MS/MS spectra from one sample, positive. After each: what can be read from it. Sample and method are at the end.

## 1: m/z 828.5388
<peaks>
222.1478: 100%
335.2313: 64% [C19H31N2O3+]
336.2369: 25%
448.3142: 24%
674.4826: 19%
194.1523: 18%
561.3983: 17%
196.1328: 11%
562.4079: 10%
223.1527: 10%
675.4841: 10%
449.3176: 8%
450.3026: 6%
561.2975: 5% [C30H45N2O6S+]
195.1580: 4%
336.2024: 4% [C16H26N5O3+]
335.1711: 4% [C16H23N4O4+]
676.4881: 4%
114.0860: 3%
137.0928: 3%
337.2444: 3%
448.3675: 3%
256.1731: 3%
</peaks>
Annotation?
Ion C44H74N7O6S+, likely [M+H]+ of C44H73N7O6S; structure open. Confidence 0.90. Retention 399 s.
Ranked candidates for C44H73N7O6S [M+H]+: Apramide G, C#CCCCCC(C)C(=O)N(C)C(C)C(=O)N(C)C(C(=O)N(C)C(C(=O)N(C)C(C(=O)N(C)C(C(=O)N1CCCC1c1nccs1)C(C)C)C(C)C)C(C)C)C(C)C (0.48); C#CCCCCC(=O)N(C)C(C(=O)N(C)C(C(=O)N(C)C(C(=O)N(C)C(C(=O)N(C)C(C(=O)N1CCCC1c1nccs1)C(C)C)C(C)C)C(C)C)C(C)C)C(C)C (in silico) (0.05); other (0.47)

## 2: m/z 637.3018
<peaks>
551.2653: 100% [C33H35N4O4+]
637.3005: 76% [C37H41N4O6+ precursor]
552.2674: 38%
531.2378: 10% [C33H31N4O3+]
553.2712: 8%
477.2277: 7%
533.2537: 7% [C33H33N4O3+]
477.2590: 7%
522.2249: 6% [C33H32NO5+]
559.2330: 6% [C34H31N4O4+]
619.2895: 5% [C37H39N4O5+]
449.1943: 5%
515.2427: 4%
478.2307: 4% [C27H32N3O5+]
523.2269: 3%
534.2513: 3%
523.2596: 3%
536.2438: 3%
550.2564: 3%
532.2378: 3%
505.2559: 3%
549.2411: 2%
560.2341: 2%
460.2250: 2%
479.2469: 2%
485.2353: 2%
577.2393: 2%
554.2695: 2%
</peaks>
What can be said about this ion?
Best ion formula, uncertain: C37H41N4O6+. This scan alone may not settle the call. Confidence 0.67. Retention 511 s.
Ranked candidates for C37H40N4O6 [M+H]+: C=Cc1c2[nH]c(c1C)C=C1NC(=C3c4[nH]c(c(C)c4C(=O)C3C(=O)OC)C=c3[nH]c(c(C=O)c3CC)=C2)C(CCC(=O)OCC)C1C (0.24); C=Cc1c2[nH]c(c1C)C=C1NC(C3=C(C(=O)OC)C(=O)c4c3[nH]c(c4C)C=c3[nH]c(c(C=O)c3CC)=C2)C(CCC(=O)OCC)C1C (0.05); C=Cc1c2[nH]c(c1C)C=C1NC(=C3C(C(=O)OC)=C(O)c4c3[nH]c(c4C)C=c3[nH]c(c(C=O)c3CC)=C2)C(CCC(=O)OCC)C1C (0.03); other (0.68)

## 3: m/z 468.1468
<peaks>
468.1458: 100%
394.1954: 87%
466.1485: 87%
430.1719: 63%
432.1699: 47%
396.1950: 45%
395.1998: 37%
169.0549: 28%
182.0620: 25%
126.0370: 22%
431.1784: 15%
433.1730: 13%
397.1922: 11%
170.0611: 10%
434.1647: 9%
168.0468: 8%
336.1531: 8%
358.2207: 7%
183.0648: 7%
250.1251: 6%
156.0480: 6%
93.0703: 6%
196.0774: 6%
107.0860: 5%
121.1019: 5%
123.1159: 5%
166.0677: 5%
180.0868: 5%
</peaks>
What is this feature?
Neutral losses: HCl to 432.1699. Small ions: 123.1159 C9H15+, 107.0860 C8H11+, 93.0703 C7H9+. Retention 490 s.

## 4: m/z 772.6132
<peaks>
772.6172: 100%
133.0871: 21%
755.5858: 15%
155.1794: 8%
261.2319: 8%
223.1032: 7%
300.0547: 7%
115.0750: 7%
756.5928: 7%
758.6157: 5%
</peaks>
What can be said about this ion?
Neutral losses: NH3 to 755.5858. Small ions: 155.1794 C11H23+. Retention 566 s.

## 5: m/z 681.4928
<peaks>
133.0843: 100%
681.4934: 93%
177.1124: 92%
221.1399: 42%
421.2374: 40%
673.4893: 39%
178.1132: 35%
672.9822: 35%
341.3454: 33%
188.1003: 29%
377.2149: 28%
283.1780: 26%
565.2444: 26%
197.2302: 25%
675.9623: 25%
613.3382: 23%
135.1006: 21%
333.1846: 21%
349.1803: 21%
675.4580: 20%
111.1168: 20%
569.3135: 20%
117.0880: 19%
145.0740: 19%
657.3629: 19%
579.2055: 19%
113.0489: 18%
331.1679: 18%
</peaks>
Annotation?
Small ions: 135.1006 C6H15O3+, 111.1168 C8H15+. Retention 542 s.

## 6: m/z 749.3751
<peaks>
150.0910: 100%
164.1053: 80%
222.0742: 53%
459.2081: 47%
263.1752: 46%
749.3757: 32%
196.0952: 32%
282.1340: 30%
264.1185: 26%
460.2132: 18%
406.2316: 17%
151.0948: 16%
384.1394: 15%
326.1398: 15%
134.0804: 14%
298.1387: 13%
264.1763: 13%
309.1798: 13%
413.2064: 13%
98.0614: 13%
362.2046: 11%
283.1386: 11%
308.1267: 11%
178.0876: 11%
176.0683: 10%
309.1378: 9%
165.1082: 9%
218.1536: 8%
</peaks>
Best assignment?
Small ions: 150.0910 C9H12NO+, 134.0804 C5H12NO3+. Retention 176 s.

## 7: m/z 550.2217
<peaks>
432.2418: 100% [C23H40Cl2NO2+]
396.2650: 54% [C23H39ClNO2+]
331.2127: 47%
434.2396: 35%
514.2465: 32% [C25H43Cl2NNaO4+]
516.2411: 26%
550.2264: 21% [C25H44Cl3NNaO4+ precursor]
433.2481: 18%
313.2057: 18%
515.2441: 16%
435.2489: 14%
397.2683: 13%
436.2401: 11%
349.2253: 9% [C20H35ClNaO+]
522.2557: 9%
403.2155: 9% [C22H37Cl2O2+]
461.1968: 9% [C21H40Cl3O4+]
471.2041: 9% [C23H38Cl2NaO4+]
521.2508: 9%
350.2410: 9%
279.2145: 8%
295.1952: 8% [C16H33Cl2+]
360.2910: 8%
464.2088: 8%
517.2458: 8%
468.2065: 8%
477.2184: 7%
84.9613: 7% [CH3Cl2+]
</peaks>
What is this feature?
Tentatively Columbamide G, COCC(COC(C)=O)N(C)C(=O)CCC=CCCCCC(Cl)CCCCCCCC(Cl)Cl or a related isomer (C25H44Cl3NO4, [M+Na]+). Confidence 0.68. Retention 494 s.
Ranked candidates for C25H44Cl3NO4 [M+Na]+: Columbamide G, COCC(COC(C)=O)N(C)C(=O)CCC=CCCCCC(Cl)CCCCCCCC(Cl)Cl (0.68); other (0.32)

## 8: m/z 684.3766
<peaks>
290.1367: 100%
164.1062: 67% [C10H14NO+]
291.1414: 27%
417.2374: 25% [C23H33N2O5+]
99.0427: 12%
530.3250: 10%
531.3234: 10% [C30H47N2O4S+]
418.2547: 7% [C28H36NS+]
165.1084: 5%
292.1638: 5% [C15H22N3O3+]
</peaks>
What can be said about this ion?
Tentatively Lyngbyapeptin D, COC(C)=CC(=O)N(C)C(Cc1ccc(OC)cc1)C(=O)N(C)C(CC(C)C)C(=O)N(C)C(C(=O)N1CCCC1c1nccs1)C(C)C or a related isomer (C36H53N5O6S, [M+H]+). Class: Carboxylic acids and derivatives. Confidence 0.52. Retention 293 s.
Ranked candidates for C36H53N5O6S [M+H]+: Lyngbyapeptin D, COC(C)=CC(=O)N(C)C(Cc1ccc(OC)cc1)C(=O)N(C)C(CC(C)C)C(=O)N(C)C(C(=O)N1CCCC1c1nccs1)C(C)C (0.41); other (0.59)

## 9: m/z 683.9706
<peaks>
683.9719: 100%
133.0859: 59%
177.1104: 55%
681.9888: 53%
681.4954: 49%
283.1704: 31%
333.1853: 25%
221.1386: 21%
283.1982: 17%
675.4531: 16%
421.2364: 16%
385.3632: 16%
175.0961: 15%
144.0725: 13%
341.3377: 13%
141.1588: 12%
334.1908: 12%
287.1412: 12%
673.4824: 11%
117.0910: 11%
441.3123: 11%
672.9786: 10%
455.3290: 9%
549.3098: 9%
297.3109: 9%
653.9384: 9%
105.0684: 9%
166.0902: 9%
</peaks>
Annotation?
Small ions: 133.0859 C6H13O3+, 117.0910 C6H13O2+. Often a marker: 133.0859 (polyethylene glycol unit); isomers are possible. Retention 542 s.

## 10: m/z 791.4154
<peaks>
791.4116: 100% [C42H59N6O7S+ precursor]
164.1052: 77% [C8H12N4+•]
445.2281: 45%
192.1002: 43% [C9H12N4O+•]
501.2485: 32%
220.0954: 30% [C12H14NO3+]
446.2306: 30%
363.1468: 28%
310.1546: 23%
254.1317: 19% [C12H20N3OS+]
172.0548: 16%
600.3221: 14%
500.2677: 13%
237.1021: 12%
447.2261: 11%
149.0857: 11% [C4H13N4S+]
210.1874: 11%
332.1053: 10%
193.1048: 10%
139.1129: 10%
155.0262: 9% [C6H7N2OS+]
165.1152: 9% [C10H15NO+•]
311.1634: 9%
210.1148: 9% [C8H20NO3S+]
363.3831: 8%
117.0578: 8% [C8H7N+•]
211.1843: 8%
109.1055: 8%
</peaks>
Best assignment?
Best ion formula, uncertain: C42H59N6O7S+. Confidence 0.65. Retention 326 s.
Ranked candidates for C42H58N6O7S [M+H]+: Kakeromamide A, CCCC1NC(=O)c2csc(n2)C(C(C)C)NC(=O)C(Cc2ccc(OC)cc2)N(C)C(=O)C(Cc2ccc(OC)cc2)N(C)C(=O)C(C(C)C)NC(=O)C1C (0.39); Kakeromamide B, CCCCCC1NC(=O)c2csc(n2)C(C)NC(=O)C(Cc2ccc(OC)cc2)N(C)C(=O)C(Cc2ccc(OC)cc2)N(C)C(=O)C(C(C)C)NC(=O)C1C (0.20); other (0.41)

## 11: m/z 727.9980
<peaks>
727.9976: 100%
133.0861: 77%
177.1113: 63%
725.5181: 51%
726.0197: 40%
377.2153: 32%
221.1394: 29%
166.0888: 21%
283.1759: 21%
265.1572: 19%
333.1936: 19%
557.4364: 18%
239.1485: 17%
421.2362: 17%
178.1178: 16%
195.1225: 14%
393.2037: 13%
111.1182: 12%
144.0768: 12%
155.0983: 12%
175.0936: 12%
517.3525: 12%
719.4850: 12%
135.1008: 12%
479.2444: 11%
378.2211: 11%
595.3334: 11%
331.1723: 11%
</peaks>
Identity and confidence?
Small ions: 135.1008 C6H15O3+, 133.0861 C6H13O3+. Often a marker: 133.0861 (polyethylene glycol unit); isomers are possible. Retention 541 s.

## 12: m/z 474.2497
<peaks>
438.2736: 100% [C23H42ClNNaO3+]
439.2744: 24%
440.2703: 24%
474.2509: 21% [C23H43Cl2NNaO3+ precursor]
402.2967: 9%
403.2996: 5%
399.2795: 5%
438.1251: 4%
172.0728: 3%
441.2741: 3%
155.0924: 3%
438.1927: 3%
438.8060: 3%
440.2143: 2%
348.2909: 2%
</peaks>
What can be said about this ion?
Ion C23H43Cl2NNaO3+, likely [M+Na]+ of C23H43Cl2NO3; structure open. Class: Fatty Acyls. Another ion of the same compound would help confirm this. Confidence 0.87. Retention 426 s.

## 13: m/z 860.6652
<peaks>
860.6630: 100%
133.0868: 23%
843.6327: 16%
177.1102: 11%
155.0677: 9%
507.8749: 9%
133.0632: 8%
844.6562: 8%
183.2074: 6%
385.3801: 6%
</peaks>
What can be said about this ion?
Best ion formula, uncertain: C44H94NO14+. This scan alone may not settle the call. Retention 563 s.

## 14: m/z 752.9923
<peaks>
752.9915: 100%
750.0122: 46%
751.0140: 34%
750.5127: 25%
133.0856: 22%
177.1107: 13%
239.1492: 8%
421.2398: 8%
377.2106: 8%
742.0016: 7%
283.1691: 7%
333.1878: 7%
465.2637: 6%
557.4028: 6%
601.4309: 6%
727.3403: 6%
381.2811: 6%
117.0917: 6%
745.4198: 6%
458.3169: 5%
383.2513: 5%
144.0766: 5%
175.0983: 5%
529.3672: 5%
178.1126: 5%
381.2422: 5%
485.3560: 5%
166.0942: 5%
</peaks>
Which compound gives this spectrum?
Small ions: 133.0856 C6H13O3+. Often a marker: 133.0856 (polyethylene glycol unit); isomers are possible. Retention 538 s.

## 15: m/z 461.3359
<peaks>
323.2311: 100% [C18H31N2O3+]
168.1013: 60% [C9H14NO2+]
136.0749: 46% [C8H10NO+]
185.1268: 22%
324.2337: 21%
169.1030: 9%
153.1012: 8% [C8H13N2O+]
137.0774: 7%
323.1812: 6%
305.2198: 4%
121.0992: 3%
113.0469: 3%
291.2018: 3%
325.2403: 2%
186.1286: 2%
150.0885: 2%
214.0502: 2%
144.0995: 2%
322.2192: 2%
91.0552: 2%
321.1939: 2%
108.0823: 2%
322.9850: 2%
136.1150: 1%
151.0751: 1%
140.1096: 1%
185.0945: 1%
138.0846: 1%
</peaks>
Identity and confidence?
Tentatively C=CCCCCC(C)C(=O)NCCCCC1C(OC)=CC(=O)N1C(=O)C(C)CCCCC=C or a related isomer (C27H44N2O4, [M+H]+). Class: Carboxylic acids and derivatives. Confidence 0.51. Retention 377 s.
Ranked candidates for C27H44N2O4 [M+H]+: C=CCCCCC(C)C(=O)NCCCCC1C(OC)=CC(=O)N1C(=O)C(C)CCCCC=C (0.40); other (0.60)

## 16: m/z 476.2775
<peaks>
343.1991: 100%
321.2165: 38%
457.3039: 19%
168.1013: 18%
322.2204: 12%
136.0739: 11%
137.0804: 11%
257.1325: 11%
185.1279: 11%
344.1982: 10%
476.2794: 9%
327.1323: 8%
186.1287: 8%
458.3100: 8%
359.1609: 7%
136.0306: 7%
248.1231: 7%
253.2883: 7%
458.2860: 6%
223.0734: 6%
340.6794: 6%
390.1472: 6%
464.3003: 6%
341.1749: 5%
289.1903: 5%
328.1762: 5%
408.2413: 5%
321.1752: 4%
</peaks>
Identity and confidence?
Tentative formulas, best first: C22H42N3O6S+ (70% of fragment height). Retention 262 s.

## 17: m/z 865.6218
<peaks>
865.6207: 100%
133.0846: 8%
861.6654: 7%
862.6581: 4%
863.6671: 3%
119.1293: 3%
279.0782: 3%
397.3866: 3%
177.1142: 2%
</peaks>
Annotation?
Best ion formula, uncertain: C44H90NaO14+. Another ion of the same compound would help confirm this. Retention 563 s.

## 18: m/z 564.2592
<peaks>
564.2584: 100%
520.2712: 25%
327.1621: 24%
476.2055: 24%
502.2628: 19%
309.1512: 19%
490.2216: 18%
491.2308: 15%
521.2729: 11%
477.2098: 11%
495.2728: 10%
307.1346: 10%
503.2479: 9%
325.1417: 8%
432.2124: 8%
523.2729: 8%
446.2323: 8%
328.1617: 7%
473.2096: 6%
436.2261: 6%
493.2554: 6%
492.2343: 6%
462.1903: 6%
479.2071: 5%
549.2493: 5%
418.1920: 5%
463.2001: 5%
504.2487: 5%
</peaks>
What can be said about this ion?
Tentative formulas, best first: C30H38ClF3N3O2+ (86% of fragment height). Retention 446 s.

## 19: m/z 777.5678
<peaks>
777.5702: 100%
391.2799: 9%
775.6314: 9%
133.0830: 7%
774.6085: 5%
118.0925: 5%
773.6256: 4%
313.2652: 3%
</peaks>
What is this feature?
Composition C40H82NaO12+; not identified further. Another ion of the same compound would help confirm this. Retention 567 s.

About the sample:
Organism or sample type: Alcyonacea (coral)
Acquired on: maXis 4G
Preparation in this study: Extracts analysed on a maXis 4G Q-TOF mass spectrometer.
Material: coral extract
Method: maXis 4G, LC-MS/MS
Data set: SIO coral
